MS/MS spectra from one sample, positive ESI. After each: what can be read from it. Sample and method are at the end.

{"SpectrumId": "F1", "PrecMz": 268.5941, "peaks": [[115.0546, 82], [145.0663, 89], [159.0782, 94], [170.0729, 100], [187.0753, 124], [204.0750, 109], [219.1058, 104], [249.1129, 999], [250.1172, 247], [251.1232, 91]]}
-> No confident match or formula. It comes off at 2.7 min.

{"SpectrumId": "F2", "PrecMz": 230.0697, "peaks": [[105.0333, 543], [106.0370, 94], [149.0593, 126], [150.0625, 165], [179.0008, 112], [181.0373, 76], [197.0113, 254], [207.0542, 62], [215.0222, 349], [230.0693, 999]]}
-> No confident match or formula. It comes off at 3.1 min.

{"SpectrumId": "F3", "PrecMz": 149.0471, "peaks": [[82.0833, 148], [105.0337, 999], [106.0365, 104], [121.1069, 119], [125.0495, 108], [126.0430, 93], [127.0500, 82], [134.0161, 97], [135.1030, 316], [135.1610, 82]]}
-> Unassigned. It comes off at 3.8 min.

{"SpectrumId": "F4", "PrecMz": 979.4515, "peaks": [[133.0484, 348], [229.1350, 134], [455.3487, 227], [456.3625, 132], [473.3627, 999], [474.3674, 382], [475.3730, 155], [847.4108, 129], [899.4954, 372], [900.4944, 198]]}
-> Likely formula C46H74O20S ([M+H]+, ion C46H75O20S+). Likely class: Prenol lipids. A better scan would help confirm this. It comes off at 4.2 min.
Candidates for C46H74O20S [M+H]+, with the chance of each: Bacopaside I, CC(C)=CC1COC23CC4(CO2)C(CCC2C5(C)CCC(OC6OCC(O)C(OC7OC(COS(=O)(=O)O)C(O)C(O)C7O)C6OC6OC(CO)C(O)C6O)C(C)(C)C5CCC24C)C3C1(C)O 0.30 | CC(C)=CC1COC23CC4(CO2)C(CCC2C5(C)CCC(OC6OCC(O)C(OC7OC(COS(=O)(=O)O)C(O)C(O)C7OC7OCC(O)C(O)C7O)C6O)C(C)(C)C5CCC24C)C3C1(C)O 0.06 | CC(C)=CC1COC23CC4(CO2)C(CCC2C5(C)CCC(OC6OCC(O)C(OC7OC(COS(=O)(=O)O)C(O)C(O)C7O)C6OC6OCC(O)C(O)C6O)C(C)(C)C5CCC24C)C3C1(C)O 0.04 | something else 0.60
Annotated peaks: 133.0484 C5H9O4+ | 455.3487 C30H47O3+ | 899.4954 C46H75O17+ loss of SO3

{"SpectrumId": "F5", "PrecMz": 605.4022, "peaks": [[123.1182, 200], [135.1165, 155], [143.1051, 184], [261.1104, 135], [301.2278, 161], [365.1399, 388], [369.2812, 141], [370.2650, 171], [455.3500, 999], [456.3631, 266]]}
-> Ion formula C35H57O8+; adduct and structure open. A better scan would help confirm this. It comes off at 4.5 min.

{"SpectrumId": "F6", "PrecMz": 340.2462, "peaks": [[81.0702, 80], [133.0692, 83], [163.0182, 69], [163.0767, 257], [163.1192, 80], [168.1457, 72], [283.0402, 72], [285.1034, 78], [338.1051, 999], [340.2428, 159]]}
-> Small ions: 81.0702 C6H9+. It comes off at 4.8 min.

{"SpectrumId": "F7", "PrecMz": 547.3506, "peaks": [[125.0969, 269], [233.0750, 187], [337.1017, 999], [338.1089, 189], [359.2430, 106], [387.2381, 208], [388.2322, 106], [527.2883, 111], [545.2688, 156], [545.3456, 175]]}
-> Ion formula probably C28H51O10+. A better scan would help confirm this. Some main peaks are unassigned, so the spectrum may be mixed. It comes off at 4.9 min.

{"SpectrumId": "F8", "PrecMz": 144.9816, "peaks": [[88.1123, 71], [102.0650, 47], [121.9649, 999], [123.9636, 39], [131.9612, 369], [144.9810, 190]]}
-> Ion formula probably C2H7ClO3P+. Some main peaks are unassigned, so the spectrum may be mixed. It comes off at 8.0 min.

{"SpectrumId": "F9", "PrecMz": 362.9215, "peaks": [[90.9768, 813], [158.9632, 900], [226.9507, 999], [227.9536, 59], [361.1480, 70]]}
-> Reads as inorganic or metal-containing ion. It comes off at 10.5 min.

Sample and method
Organism: Homo sapiens
Mass spectrometer: maXis
Study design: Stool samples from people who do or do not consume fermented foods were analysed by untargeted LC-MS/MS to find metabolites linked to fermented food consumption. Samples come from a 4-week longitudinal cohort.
Material: feces
Project: Danone fermentation study
Tags: fecal, fermentation, fermented foods
